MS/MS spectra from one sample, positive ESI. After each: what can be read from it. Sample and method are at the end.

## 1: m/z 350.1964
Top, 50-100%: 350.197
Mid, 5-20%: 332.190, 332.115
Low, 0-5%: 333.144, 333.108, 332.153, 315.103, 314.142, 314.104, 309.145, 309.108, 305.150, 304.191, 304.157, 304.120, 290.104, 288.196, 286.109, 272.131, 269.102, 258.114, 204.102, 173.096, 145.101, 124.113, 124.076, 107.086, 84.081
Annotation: Ion formula probably C19H28NO5+. A better scan would help confirm this. tR 3.1 min.

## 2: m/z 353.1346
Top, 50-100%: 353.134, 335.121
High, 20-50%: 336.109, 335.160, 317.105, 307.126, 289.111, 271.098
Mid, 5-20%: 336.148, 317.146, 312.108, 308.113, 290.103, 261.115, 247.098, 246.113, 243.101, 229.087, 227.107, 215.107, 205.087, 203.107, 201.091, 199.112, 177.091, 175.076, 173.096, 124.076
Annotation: Ion formula probably C16H21N2O7+. tR 3.1 min.
Peaks: 353.134 precursor; 336.109 C16H18NO7+ (loss of NH3); 312.108 C14H18NO7+ (loss of C2H3N); 308.113 C15H18NO6+ (loss of CH3NO); 290.103 C15H16NO5+ (loss of CH5NO2); 246.113 C14H16NO3+ (loss of C2H5NO4); 243.101 C15H15O3+ (loss of CH6N2O4); 229.087 C14H13O3+ (loss of C2H8N2O4); 227.107 C15H15O2+ (loss of CH6N2O5); 215.107 C14H15O2+ (loss of C2H6N2O5); 205.087 C12H13O3+ (loss of C4H8N2O4); 203.107 C13H15O2+ (loss of C3H6N2O5); 201.091 C13H13O2+ (loss of C3H8N2O5); 199.112 C14H15O+ (loss of C2H6N2O6); 177.091 C11H13O2+ (loss of C5H8N2O5); 175.076 C11H11O2+ (loss of C5H10N2O5); 173.096 C12H13O+ (loss of C4H8N2O6); 124.076 C7H10NO+

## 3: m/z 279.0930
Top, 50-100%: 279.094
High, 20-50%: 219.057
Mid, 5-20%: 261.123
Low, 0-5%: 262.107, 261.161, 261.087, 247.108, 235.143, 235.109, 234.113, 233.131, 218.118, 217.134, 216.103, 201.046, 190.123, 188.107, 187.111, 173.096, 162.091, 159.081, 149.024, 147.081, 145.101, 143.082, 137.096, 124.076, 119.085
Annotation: Ion formula probably C18H16OP+. tR 3.0 min.

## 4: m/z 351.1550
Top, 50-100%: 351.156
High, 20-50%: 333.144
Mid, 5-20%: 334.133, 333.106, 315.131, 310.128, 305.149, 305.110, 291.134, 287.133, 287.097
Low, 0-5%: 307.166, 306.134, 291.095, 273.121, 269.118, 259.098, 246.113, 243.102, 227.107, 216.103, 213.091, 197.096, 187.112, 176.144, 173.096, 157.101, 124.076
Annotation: Ion formula probably C17H23N2O6+. tR 3.0 min.
Peaks: 351.156 precursor; 333.144 C17H21N2O5+ (loss of H2O); 310.128 C15H20NO6+ (loss of C2H3N); 307.166 C16H23N2O4+ (loss of CO2); 306.134 C16H20NO5+ (loss of CH3NO); 305.149 C16H21N2O4+ (loss of CH2O2); 291.134 C15H19N2O4+ (loss of C2H4O2); 273.121 C12H19NO6+•; 259.098 C15H15O4+ (loss of C2H8N2O2); 246.113 C14H16NO3+ (loss of C3H7NO3); 243.102 C15H15O3+ (loss of C2H8N2O3); 227.107 C15H15O2+ (loss of C2H8N2O4); 216.103 C13H14NO2+ (loss of C4H9NO4); 213.091 C14H13O2+ (loss of C3H10N2O4); 197.096 C14H13O+ (loss of C3H10N2O5); 187.112 C13H15O+ (loss of C4H8N2O5); 176.144 C12H18N+ (loss of C5H5NO6); 173.096 C12H13O+ (loss of C5H10N2O5); 157.101 C12H13+ (loss of C5H10N2O6); 124.076 C7H10NO+

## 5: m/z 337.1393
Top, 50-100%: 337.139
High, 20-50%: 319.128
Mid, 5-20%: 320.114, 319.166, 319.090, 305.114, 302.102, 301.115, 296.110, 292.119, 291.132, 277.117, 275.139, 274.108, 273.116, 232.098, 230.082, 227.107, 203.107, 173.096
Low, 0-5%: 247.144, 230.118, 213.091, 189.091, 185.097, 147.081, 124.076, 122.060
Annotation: Ion formula probably C16H21N2O6+. tR 3.0 min.
Peaks: 337.139 precursor; 320.114 C16H18NO6+ (loss of NH3); 319.128 C16H19N2O5+ (loss of H2O); 305.114 C15H17N2O5+ (loss of CH4O); 302.102 C16H16NO5+ (loss of H2O + NH3); 292.119 C15H18NO5+ (loss of CH3NO); 275.139 C15H19N2O3+ (loss of CH2O3); 274.108 C15H16NO4+ (loss of CH5NO2); 247.144 C14H19N2O2+ (loss of C2H2O4); 232.098 C13H14NO3+ (loss of C3H7NO3); 230.118 C14H16NO2+ (loss of C2H5NO4); 230.082 C13H12NO3+ (loss of C3H9NO3); 227.107 C15H15O2+ (loss of CH6N2O4); 213.091 C14H13O2+ (loss of C2H8N2O4); 203.107 C13H15O2+ (loss of C3H6N2O4); 189.091 C12H13O2+ (loss of C4H8N2O4); 185.097 C13H13O+ (loss of C3H8N2O5); 173.096 C12H13O+ (loss of C4H8N2O5); 147.081 C10H11O+ (loss of C6H10N2O5); 124.076 C7H10NO+; 122.060 C7H8NO+

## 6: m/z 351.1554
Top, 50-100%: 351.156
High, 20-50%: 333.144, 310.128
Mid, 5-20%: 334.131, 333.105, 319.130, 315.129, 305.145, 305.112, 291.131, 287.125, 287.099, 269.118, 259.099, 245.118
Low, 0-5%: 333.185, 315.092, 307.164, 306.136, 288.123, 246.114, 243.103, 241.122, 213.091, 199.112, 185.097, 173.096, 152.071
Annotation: Ion formula probably C17H23N2O6+. A better scan would help confirm this. tR 3.1 min.
Peaks: 351.156 precursor; 333.144 C17H21N2O5+ (loss of H2O); 310.128 C15H20NO6+ (loss of C2H3N); 307.164 C16H23N2O4+ (loss of CO2); 288.123 C16H18NO4+ (loss of CH5NO2); 245.118 C15H17O3+ (loss of C2H6N2O3); 241.122 C16H17O2+ (loss of CH6N2O4); 213.091 C14H13O2+ (loss of C3H10N2O4); 199.112 C14H15O+ (loss of C3H8N2O5); 185.097 C13H13O+ (loss of C4H10N2O5); 173.096 C12H13O+ (loss of C5H10N2O5); 152.071 C8H10NO2+ (loss of C9H13NO4)

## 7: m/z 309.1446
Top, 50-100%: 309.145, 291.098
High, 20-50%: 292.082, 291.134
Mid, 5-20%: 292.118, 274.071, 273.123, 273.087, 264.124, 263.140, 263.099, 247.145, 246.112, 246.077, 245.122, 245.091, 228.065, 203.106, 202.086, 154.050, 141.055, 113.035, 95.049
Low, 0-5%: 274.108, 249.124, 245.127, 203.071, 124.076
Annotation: Composition C15H21N2O5+; not identified further. A better scan would help confirm this. tR 3.1 min.
Peaks: 309.145 precursor; 292.118 C15H18NO5+ (loss of NH3); 291.134 C15H19N2O4+ (loss of H2O); 274.108 C15H16NO4+ (loss of H2O + NH3); 273.123 C15H17N2O3+ (loss of 2 H2O); 264.124 C14H18NO4+ (loss of CH3NO); 263.140 C14H19N2O3+ (loss of CH2O2); 249.124 C13H17N2O3+ (loss of C2H4O2); 247.145 C14H19N2O2+ (loss of CH2O3); 246.112 C14H16NO3+ (loss of CH5NO2); 246.077 C13H12NO4+ (loss of C2H9NO); 228.065 C13H10NO3+ (loss of C2H11NO2); 203.106 C13H15O2+ (loss of C2H6N2O3); 203.071 C12H11O3+ (loss of C3H10N2O2); 202.086 C12H12NO2+ (loss of C3H9NO3); 154.050 C7H8NO3+ (loss of C8H13NO2); 141.055 C7H9O3+ (loss of C8H12N2O2); 124.076 C7H10NO+ (loss of C8H11NO4); 113.035 C4H5N2O2+ (loss of C11H16O3); 95.049 C6H7O+

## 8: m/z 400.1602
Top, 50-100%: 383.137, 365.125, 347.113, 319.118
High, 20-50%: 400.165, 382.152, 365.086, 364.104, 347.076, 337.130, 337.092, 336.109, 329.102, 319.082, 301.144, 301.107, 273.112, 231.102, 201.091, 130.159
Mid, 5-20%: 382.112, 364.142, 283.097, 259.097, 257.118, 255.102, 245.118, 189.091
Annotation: Composition C18H26NO9+; not identified further. tR 3.1 min.
Peaks: 400.165 precursor; 347.113 C18H19O7+ (loss of 2 H2O + NH3); 337.092 C16H17O8+ (loss of C2H9NO); 336.109 C16H18NO7+ (loss of C2H8O2); 329.102 C18H17O6+ (loss of H9NO3); 319.118 C17H19O6+ (loss of CH7NO3); 319.082 C16H15O7+ (loss of C2H11NO2); 301.107 C17H17O5+ (loss of CH9NO4); 283.097 C17H15O4+ (loss of CH11NO5); 273.112 C16H17O4+ (loss of C2H9NO5); 259.097 C15H15O4+ (loss of C3H11NO5); 257.118 C16H17O3+ (loss of C2H9NO6); 255.102 C16H15O3+ (loss of C2H11NO6); 245.118 C15H17O3+ (loss of C3H9NO6); 231.102 C14H15O3+ (loss of C4H11NO6); 201.091 C13H13O2+ (loss of C5H13NO7); 189.091 C12H13O2+

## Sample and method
Mass spectrometer: Q Exactive
Method: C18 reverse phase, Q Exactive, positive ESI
Run type: pooled QC
Title: Lab ETNP 2017 and 2018
